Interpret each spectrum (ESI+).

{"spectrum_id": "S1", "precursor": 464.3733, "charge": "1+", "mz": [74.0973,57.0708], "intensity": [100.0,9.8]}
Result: Tentative composition C28H50NO4+. Retention time: 210 s. CE 40.
Annotated peaks: 57.0708 C4H9+ | 74.0973 C4H12N+

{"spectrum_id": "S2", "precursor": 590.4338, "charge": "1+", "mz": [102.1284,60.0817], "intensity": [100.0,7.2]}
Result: Ranked ion formulas (unconfirmed): C35H61NO4P+ 0.18. Low-mass fragments fit 102.1284 C6H16N+. Retention time: 200 s. CE 40.

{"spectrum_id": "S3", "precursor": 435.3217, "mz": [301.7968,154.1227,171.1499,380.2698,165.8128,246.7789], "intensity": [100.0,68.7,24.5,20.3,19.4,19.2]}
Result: Tentative composition C25H43N2O4+. This scan alone may not settle the call. Much of the strong signal is not assigned to this ion. Retention time: 212 s. CE 40.

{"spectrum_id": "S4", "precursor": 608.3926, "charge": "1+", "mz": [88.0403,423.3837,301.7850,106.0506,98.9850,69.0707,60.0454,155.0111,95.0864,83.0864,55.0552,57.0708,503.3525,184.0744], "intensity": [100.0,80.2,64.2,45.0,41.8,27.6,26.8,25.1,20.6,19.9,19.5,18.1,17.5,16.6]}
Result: A weak lead: LPS 24:1, C30H58NO9P, [M+H]+. Retention time: 200 s. CE 40.
Annotated peaks: 55.0552 C4H7+ | 57.0708 C4H9+ | 60.0454 C2H6NO+ | 69.0707 C5H9+ | 83.0864 C6H11+ | 88.0403 C3H6NO2+ | 95.0864 C7H11+ | 98.9850 H4O4P+ | 106.0506 C3H8NO3+ | 155.0111 C3H8O5P+ | 184.0744 C5H15NO4P+ | 503.3525 C27H52O6P+

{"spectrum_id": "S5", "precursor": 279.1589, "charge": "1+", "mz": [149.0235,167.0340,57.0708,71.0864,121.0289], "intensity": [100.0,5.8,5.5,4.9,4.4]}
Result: Tentatively MEHP, CCCCC(CC)COC(=O)c1ccccc1C(=O)O (C16H22O4, [M+H]+). Class: Benzene and substituted derivatives. Retention time: 211 s. CE 40.
Ranked candidates for C16H22O4 [M+H]+: MEHP, CCCCC(CC)COC(=O)c1ccccc1C(=O)O: 0.66 | Octyl hydrogen phthalate, CCCCCCCCOC(=O)c1ccccc1C(=O)O: 0.04 | not listed: 0.30
Annotated peaks: 57.0708 C4H9+ | 71.0864 C5H11+ | 121.0289 C7H5O2+ | 149.0235 C8H5O3+ | 167.0340 C8H7O4+

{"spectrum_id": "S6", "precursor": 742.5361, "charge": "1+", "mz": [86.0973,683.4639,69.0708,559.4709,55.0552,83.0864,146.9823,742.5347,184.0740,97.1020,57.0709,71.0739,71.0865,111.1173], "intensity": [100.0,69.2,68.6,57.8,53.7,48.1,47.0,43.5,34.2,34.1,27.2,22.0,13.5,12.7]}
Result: Probably PC 31:0, C39H78NO8P, as [M+Na]+. Retention time: 200 s. CE 40.
Annotated peaks: 55.0552 C4H7+ | 57.0709 C4H9+ | 69.0708 C5H9+ | 71.0865 C5H11+ | 83.0864 C6H11+ | 86.0973 C5H12N+ | 97.1020 C7H13+ | 111.1173 C8H15+ | 146.9823 C2H5NaO4P+ | 742.5347 C39H78NNaO8P+ precursor

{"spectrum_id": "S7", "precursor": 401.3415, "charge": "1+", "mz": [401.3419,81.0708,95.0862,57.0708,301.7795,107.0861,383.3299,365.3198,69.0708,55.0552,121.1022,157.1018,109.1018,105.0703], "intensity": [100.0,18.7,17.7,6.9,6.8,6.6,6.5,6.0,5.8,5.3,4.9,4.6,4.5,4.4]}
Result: Tentatively 7-Oxocholesterol, CC(C)CCCC(C)C1CCC2C3C(=O)C=C4CC(O)CCC4(C)C3CCC12C or a related isomer (C27H44O2, [M+H]+). Class: Steroids and steroid derivatives. Retention time: 208 s. CE 40.
Ranked candidates for C27H44O2 [M+H]+: 7-Dehydrocholesterol 5,6-oxide, CC(C)CCCC(C)C1CCC2C3=CC4OC45CC(O)CCC5(C)C3CCC21C: 0.07 | CC(C)CCCC(C)C1CCC2C3C=CC45OC4C(O)CCC5(C)C3CCC12C: 0.06 | 7-Oxocholesterol, CC(C)CCCC(C)C1CCC2C3C(=O)C=C4CC(O)CCC4(C)C3CCC12C: 0.05 | alfacalcidol, C=C1C(=CC=C2CCCC3(C)C2CCC3C(C)CCCC(C)C)CC(O)CC1O: 0.04 | not listed: 0.78
Annotated peaks: 55.0552 C4H7+ | 57.0708 C4H9+ | 69.0708 C5H9+ | 81.0708 C6H9+ | 95.0862 C7H11+ | 105.0703 C8H9+ | 107.0861 C8H11+ | 109.1018 C8H13+ | 121.1022 C9H13+ | 157.1018 C12H13+ | 401.3419 C27H45O2+ precursor

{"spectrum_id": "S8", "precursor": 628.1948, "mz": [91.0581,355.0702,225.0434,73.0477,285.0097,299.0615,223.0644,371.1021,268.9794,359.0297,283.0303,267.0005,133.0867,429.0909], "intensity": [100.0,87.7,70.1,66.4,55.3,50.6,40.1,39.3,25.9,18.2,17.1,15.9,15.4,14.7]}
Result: Reads as siloxane background ion. Retention time: 203 s. CE 40.

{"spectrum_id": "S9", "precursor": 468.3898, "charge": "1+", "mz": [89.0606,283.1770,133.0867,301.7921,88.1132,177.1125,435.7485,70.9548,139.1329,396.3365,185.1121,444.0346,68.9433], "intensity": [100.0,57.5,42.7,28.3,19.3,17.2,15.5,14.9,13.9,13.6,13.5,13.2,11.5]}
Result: Ion C24H54NO7+, likely [M+NH4]+ of C24H50O7; structure open. Class: Organooxygen compounds. Retention time: 199 s. CE 40.
Ranked candidates for C24H50O7 [M+NH4]+: Hexaethylene glycol monododecyl ether, CCCCCCCCCCCCOCCOCCOCCOCCOCCOCCO: 0.14 | CCCCCCCCCCC(C)OCCOCCOCCOCCOCCOCCO (in silico): 0.10 | CC(C)CC(C)CC(CC(C)C)OCCOCCOCCOCCOCCOCCO: 0.05 | not listed: 0.71
Annotated peaks: 283.1770 C12H27O7+

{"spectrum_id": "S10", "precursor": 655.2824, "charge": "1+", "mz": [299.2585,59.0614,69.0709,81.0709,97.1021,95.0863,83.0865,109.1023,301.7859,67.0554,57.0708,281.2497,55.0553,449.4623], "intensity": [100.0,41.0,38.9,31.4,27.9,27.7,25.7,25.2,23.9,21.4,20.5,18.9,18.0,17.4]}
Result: Low-mass fragments fit 109.1023 C8H13+, 97.1021 C7H13+, 95.0863 C7H11+, 83.0865 C6H11+, 81.0709 C6H9+. Retention time: 203 s. CE 40.

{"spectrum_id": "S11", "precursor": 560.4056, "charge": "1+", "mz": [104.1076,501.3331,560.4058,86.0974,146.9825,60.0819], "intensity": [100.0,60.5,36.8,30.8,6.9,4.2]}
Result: Probably LPC O-20:0, C28H60NO6P, as [M+Na]+. Retention time: 201 s. CE 40.
Annotated peaks: 60.0819 C3H10N+ | 86.0974 C5H12N+ | 104.1076 C5H14NO+ | 146.9825 C2H5NaO4P+ | 501.3331 C25H51NaO6P+ (loss of C3H9N) | 560.4058 C28H60NNaO6P+ precursor

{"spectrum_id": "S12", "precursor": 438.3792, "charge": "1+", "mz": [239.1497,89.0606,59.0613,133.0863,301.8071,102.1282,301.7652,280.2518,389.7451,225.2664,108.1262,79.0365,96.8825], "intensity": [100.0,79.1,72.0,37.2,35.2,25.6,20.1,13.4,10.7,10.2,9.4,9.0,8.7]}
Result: Composition C23H52NO6+; not identified further. Class: Organooxygen compounds. This scan alone may not settle the call. Retention time: 201 s. CE 40.
Annotated peaks: 239.1497 C10H23O6+

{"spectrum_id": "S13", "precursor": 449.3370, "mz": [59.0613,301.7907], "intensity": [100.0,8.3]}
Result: Tentative composition C26H45N2O4+. This scan alone may not settle the call. Retention time: 212 s. CE 40.
Ranked candidates for C26H41NO4 [M+NH4]+: CC(CCC(=O)NCC(=O)O)C1CCC2C3CC=C4CC(O)CCC4(C)C3CCC12C: 0.12 | not listed: 0.88
Annotated peaks: 59.0613 C2H7N2+

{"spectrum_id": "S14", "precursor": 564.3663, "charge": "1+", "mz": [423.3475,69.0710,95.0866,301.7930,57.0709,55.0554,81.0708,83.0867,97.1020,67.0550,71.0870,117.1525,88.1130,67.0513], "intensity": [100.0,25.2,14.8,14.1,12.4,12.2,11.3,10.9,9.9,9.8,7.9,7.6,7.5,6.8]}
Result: Composition C28H55NO8P+; not identified further. Retention time: 199 s. CE 40.

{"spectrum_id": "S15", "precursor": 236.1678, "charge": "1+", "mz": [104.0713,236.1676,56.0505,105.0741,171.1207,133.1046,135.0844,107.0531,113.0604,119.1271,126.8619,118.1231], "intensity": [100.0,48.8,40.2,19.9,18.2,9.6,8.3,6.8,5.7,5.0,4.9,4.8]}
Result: Low-mass fragments fit 104.0713 C4H10NO2+. Retention time: 199 s. CE 40.

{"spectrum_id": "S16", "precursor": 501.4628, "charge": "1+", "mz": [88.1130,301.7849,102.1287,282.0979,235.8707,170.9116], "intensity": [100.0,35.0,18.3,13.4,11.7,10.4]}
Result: Low-mass fragments fit 102.1287 C6H16N+, 88.1130 C5H14N+. Retention time: 205 s. CE 40.

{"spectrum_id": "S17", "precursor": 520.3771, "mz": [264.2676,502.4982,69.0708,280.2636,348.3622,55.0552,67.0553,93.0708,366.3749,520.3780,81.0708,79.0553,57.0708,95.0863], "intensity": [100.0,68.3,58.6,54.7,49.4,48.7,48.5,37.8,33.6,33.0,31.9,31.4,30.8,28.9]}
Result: Low-mass fragments fit 95.0863 C7H11+, 93.0708 C7H9+, 81.0708 C6H9+, 69.0708 C5H9+. The spectrum may be mixed. Retention time: 206 s. CE 40.

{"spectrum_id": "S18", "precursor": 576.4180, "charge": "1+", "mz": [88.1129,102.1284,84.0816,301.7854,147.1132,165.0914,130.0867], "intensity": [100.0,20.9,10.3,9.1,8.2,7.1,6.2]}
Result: Low-mass fragments fit 130.0867 C6H12NO2+, 102.1284 C6H16N+, 88.1129 C5H14N+, 84.0816 C5H10N+. Retention time: 199 s. CE 40.

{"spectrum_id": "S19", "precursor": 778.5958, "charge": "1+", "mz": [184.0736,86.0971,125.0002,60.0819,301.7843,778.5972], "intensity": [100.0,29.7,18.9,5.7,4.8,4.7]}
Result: Ion C42H85NO9P+, likely [M]+ of C42H85NO9P; structure open. Class: Glycerophospholipids. Retention time: 203 s. CE 40.
Annotated peaks: 60.0819 C3H10N+ | 86.0971 C5H12N+ | 125.0002 C2H6O4P+ | 184.0736 C5H15NO4P+ | 778.5972 C42H85NO9P+ precursor

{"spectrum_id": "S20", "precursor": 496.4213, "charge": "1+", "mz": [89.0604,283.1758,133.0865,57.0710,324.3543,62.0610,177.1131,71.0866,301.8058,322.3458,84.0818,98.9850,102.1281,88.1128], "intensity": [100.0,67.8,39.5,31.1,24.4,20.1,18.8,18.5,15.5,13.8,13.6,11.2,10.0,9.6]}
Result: Tentative composition C26H58NO7+. Retention time: 202 s. CE 40.
Annotated peaks: 57.0710 C4H9+ | 71.0866 C5H11+

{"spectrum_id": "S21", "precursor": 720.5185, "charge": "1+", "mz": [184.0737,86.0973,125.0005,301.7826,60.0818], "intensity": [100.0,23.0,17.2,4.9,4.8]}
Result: A weak lead: PC 30:1;O, C38H75NO9P, [M]+. Retention time: 206 s. CE 40.
Annotated peaks: 60.0818 C3H10N+ | 86.0973 C5H12N+ | 125.0005 C2H6O4P+ | 184.0737 C5H15NO4P+

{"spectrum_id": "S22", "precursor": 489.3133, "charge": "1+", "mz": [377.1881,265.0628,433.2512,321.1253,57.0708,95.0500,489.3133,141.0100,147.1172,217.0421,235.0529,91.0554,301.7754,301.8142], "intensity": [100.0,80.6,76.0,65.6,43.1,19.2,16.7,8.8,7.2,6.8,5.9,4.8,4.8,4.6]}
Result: Ion C29H46O4P+, likely [M+H]+ of C29H45O4P; structure open. Retention time: 200 s. CE 40.

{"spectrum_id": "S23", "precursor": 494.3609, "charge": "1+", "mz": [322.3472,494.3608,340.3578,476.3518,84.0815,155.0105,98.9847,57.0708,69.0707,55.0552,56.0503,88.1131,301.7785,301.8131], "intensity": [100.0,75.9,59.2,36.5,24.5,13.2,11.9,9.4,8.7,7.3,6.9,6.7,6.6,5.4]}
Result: Composition C25H53NO6P+; not identified further. Retention time: 202 s. CE 40.

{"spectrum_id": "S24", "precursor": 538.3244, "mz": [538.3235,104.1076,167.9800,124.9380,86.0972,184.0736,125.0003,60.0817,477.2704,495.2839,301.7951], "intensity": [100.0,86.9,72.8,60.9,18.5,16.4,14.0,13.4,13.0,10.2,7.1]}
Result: Low-mass fragments fit 104.1076 C5H14NO+, 86.0972 C5H12N+. Possible markers: 104.1076 (choline). Retention time: 203 s. CE 40.

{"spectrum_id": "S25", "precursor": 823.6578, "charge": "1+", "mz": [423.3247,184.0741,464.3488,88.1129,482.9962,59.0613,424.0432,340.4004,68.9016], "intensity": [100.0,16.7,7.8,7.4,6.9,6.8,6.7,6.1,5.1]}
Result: Tentative composition C54H88NaO4+. Another ion of the same compound would help confirm this. Retention time: 208 s. CE 40.
Annotated peaks: 184.0741 C9H12O4+• | 423.3247 C27H44NaO2+

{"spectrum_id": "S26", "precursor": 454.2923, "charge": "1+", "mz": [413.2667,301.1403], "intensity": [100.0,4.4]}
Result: Tentative composition C26H41NNaO4+. Another ion of the same compound would help confirm this. Retention time: 211 s. CE 40.

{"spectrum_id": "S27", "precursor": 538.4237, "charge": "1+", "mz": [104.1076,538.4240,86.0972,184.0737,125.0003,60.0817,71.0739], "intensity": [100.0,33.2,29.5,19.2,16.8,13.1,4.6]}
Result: Ion C28H61NO6P+, likely [M+H]+ of C28H60NO6P; structure open. Class: Glycerophospholipids. Retention time: 201 s. CE 40.
Annotated peaks: 60.0817 C3H10N+ | 86.0972 C5H12N+ | 104.1076 C5H14NO+ | 125.0003 C2H6O4P+ | 184.0737 C5H15NO4P+ | 538.4240 C28H61NO6P+ precursor

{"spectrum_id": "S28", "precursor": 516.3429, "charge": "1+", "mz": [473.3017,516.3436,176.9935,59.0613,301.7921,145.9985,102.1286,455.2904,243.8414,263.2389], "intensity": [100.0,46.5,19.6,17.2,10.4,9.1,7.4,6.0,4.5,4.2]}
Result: Probably LPE O-20:1, C25H52NO6P, as [M+Na]+. Retention time: 202 s. CE 40.
Annotated peaks: 102.1286 C6H16N+ | 145.9985 C2H6NNaO3P+ | 176.9935 C3H7NaO5P+ | 263.2389 C18H31O+ | 473.3017 C23H47NaO6P+ (loss of C2H5N) | 516.3436 C25H52NNaO6P+ precursor

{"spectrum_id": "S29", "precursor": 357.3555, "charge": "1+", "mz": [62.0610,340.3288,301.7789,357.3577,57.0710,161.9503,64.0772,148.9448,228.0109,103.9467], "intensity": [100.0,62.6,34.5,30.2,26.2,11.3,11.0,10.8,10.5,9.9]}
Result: Composition C22H46NO2+; not identified further. What was isolated is the M+1 isotope of that ion. Retention time: 203 s. CE 40.

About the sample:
Organism: Homo sapiens
Acquired on: Thermo Q Exactive HF hybrid Orbitrap
Study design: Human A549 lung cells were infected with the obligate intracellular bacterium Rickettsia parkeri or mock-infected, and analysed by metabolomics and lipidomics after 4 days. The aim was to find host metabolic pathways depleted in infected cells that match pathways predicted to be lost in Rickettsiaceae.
Treatment: mock infection (DMEM only)
Material: A549 cells
Time: 4 days
Strain: A549
Data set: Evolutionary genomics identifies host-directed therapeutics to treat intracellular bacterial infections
